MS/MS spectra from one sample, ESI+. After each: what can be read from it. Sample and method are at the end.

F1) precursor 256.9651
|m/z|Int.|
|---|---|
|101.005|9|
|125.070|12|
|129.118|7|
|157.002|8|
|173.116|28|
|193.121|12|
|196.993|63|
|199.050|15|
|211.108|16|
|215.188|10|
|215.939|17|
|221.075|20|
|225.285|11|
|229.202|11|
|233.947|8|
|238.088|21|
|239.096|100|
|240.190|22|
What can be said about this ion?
Reads as inorganic or metal-containing ion. A better scan would help confirm this. RT = 13 s

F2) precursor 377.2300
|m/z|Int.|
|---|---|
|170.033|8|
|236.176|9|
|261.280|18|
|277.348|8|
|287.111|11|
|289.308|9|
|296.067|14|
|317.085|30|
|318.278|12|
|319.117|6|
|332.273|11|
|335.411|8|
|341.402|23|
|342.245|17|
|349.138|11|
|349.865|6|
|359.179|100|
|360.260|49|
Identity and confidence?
Ion formula probably C20H34NaO5+. A better scan would help confirm this. Some main peaks are unassigned, so the spectrum may be mixed. RT = 29 s

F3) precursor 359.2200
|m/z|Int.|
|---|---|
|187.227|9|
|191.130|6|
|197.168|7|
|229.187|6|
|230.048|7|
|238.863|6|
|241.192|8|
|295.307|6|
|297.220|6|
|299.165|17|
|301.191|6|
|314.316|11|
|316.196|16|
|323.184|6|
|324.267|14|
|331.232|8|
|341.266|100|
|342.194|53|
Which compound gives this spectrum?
Ion formula probably C22H31O4+. A better scan would help confirm this. Some main peaks are unassigned, so the spectrum may be mixed. RT = 96 s

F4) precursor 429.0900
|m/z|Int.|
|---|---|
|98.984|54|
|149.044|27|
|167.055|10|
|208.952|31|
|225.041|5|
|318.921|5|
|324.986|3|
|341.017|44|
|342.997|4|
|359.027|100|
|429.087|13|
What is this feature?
Reads as siloxane background ion. RT = 62 s

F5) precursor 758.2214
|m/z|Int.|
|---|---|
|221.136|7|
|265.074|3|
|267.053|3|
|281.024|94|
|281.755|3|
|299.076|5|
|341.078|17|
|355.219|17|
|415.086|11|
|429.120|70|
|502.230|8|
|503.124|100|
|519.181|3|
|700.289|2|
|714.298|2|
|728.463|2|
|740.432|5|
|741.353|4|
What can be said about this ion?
Reads as siloxane background ion. A better scan would help confirm this. RT = 85 s

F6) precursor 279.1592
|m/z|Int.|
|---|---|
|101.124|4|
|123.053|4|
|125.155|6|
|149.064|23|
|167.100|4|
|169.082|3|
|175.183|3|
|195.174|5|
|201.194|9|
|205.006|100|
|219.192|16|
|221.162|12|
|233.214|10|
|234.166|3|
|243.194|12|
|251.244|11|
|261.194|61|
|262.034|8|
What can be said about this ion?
Ion formula probably C16H23O4+. A better scan would help confirm this. Some main peaks are unassigned, so the spectrum may be mixed. RT = 24 s

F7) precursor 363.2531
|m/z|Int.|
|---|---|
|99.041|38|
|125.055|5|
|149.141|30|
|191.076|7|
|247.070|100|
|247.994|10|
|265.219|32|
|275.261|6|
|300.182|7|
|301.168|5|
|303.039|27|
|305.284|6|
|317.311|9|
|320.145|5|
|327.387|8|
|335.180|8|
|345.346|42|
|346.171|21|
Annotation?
Ion formula probably C22H35O4+. Some main peaks are unassigned, so the spectrum may be mixed. RT = 40 s

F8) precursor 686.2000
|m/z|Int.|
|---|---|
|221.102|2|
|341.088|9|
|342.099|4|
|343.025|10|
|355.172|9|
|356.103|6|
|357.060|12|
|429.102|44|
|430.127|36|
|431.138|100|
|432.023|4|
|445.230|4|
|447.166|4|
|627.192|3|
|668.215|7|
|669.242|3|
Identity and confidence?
Reads as siloxane background ion. A better scan would help confirm this. RT = 89 s

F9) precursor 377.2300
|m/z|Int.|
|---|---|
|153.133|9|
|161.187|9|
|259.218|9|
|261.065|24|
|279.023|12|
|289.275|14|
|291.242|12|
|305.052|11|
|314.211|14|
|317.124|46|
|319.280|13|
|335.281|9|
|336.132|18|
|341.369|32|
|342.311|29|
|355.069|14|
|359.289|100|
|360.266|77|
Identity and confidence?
Ion formula probably C20H34NaO5+. A better scan would help confirm this. Some main peaks are unassigned, so the spectrum may be mixed. RT = 94 s

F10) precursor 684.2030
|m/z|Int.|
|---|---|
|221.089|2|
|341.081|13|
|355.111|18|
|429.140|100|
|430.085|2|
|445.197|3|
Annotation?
Reads as siloxane background ion. A better scan would help confirm this. RT = 76 s

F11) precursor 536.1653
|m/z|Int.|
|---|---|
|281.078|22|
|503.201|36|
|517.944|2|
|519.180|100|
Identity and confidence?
Reads as siloxane background ion. A better scan would help confirm this. RT = 66 s

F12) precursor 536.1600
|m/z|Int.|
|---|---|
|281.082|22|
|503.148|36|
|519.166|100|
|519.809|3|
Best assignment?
Reads as siloxane background ion. A better scan would help confirm this. RT = 2 s

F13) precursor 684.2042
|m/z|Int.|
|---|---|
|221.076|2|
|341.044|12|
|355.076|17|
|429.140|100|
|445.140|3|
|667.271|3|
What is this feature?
Reads as siloxane background ion. A better scan would help confirm this. RT = 15 s

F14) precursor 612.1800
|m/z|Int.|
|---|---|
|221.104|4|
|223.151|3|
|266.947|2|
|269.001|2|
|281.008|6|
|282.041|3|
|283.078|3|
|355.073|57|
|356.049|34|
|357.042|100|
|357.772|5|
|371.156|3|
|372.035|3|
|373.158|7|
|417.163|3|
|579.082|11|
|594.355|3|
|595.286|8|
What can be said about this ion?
Reads as siloxane background ion. RT = 16 s

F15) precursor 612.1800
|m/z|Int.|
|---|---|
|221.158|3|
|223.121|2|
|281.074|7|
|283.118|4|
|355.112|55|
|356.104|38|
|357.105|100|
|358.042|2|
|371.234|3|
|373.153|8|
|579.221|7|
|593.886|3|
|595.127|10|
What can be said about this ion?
Reads as siloxane background ion. A better scan would help confirm this. RT = 77 s

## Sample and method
Sample origin: Homo sapiens
MS platform: LTQ Orbitrap Velos
Study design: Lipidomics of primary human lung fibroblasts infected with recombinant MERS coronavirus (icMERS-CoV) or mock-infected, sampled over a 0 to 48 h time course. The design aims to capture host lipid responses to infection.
Material: primary lung fibroblasts
Treatment: icMERS-CoV infection
Method: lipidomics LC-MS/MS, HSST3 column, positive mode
Time: 0 h
Title: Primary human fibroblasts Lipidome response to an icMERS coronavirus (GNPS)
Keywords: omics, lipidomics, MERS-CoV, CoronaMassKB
